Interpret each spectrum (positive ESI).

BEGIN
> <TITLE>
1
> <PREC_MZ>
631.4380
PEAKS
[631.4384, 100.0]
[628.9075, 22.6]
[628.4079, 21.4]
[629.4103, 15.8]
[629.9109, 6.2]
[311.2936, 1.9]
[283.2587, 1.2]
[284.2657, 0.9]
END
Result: Tentative composition C32H64NaO10+. RT = 10.1 min

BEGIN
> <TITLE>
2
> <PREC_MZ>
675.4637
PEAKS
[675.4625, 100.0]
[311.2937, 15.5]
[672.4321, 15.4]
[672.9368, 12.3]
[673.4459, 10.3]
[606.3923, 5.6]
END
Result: The ion is C34H68NaO11+. Another ion of the same compound would help confirm this. RT = 10.1 min

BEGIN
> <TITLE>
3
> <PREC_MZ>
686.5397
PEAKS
[311.2946, 100.0] "C20H39O2+"
[312.2968, 30.0]
[606.3949, 29.5]
[133.0867, 20.1]
[459.2790, 17.3] "C20H43O11+"
[606.8959, 17.2]
END
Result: Tentative composition C35H76NO11+. Confidence 0.61. RT = 10.1 min.
Ranked candidates for C35H72O11 [M+NH4]+: CCCCCCCCCCCCCCCOCCOCCOCCOCCOCCOCCOCCOCCOCCOCCO, p=53%; something else, p=47%

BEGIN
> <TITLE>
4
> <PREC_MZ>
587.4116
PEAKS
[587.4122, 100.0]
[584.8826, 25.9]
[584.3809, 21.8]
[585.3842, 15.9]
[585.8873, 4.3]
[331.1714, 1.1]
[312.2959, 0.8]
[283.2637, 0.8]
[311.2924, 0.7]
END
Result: The ion is C30H60NaO9+. Another ion of the same compound would help confirm this. RT = 10.2 min

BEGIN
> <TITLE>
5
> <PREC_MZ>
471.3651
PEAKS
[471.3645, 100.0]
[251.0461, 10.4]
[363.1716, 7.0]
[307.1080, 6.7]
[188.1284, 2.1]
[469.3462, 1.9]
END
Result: The ion is C25H52NaO6+. Another ion of the same compound would help confirm this. RT = 10.2 min

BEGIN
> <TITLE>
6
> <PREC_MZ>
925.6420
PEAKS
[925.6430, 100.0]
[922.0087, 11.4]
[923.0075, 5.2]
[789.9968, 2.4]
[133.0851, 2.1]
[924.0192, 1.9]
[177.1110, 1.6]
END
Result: Tentative composition C46H94NaO16+. Another ion of the same compound would help confirm this. RT = 10.3 min

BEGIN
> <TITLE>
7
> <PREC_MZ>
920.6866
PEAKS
[133.0856, 100.0]
[920.6815, 77.9] "precursor"
[177.1122, 59.5]
[903.6496, 27.1]
[221.1372, 24.0] "C10H21O5+"
[178.1147, 19.6]
[313.3086, 18.0] "C20H41O2+"
[357.3365, 17.7] "C22H45O3+"
[117.0906, 16.1] "C6H13O2+"
[265.1619, 15.4] "C12H25O6+"
END
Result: Ion C46H98NO16+, likely [M+NH4]+ of C46H94O16; structure open. Confidence 0.82. RT = 10.3 min.
Ranked candidates for C46H94O16 [M+NH4]+: CCCCCCCCCCCCCCCCOCCOCCOCCOCCOCCOCCOCCOCCOCCOCCOCCOCCOCCOCCOCCO, p=22%; something else, p=78%

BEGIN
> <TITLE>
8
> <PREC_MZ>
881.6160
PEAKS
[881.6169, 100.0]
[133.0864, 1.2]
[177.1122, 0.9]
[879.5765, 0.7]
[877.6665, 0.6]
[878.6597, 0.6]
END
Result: Ion C44H90NaO15+, likely [M+Na]+ of C44H90O15; structure open. Another ion of the same compound would help confirm this. Confidence 0.83. RT = 10.4 min

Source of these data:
Organism listed for the study: Homo sapiens
MS platform: maXis
Material: child mattress dust
Health: no asthma
Study: Mattress Dust
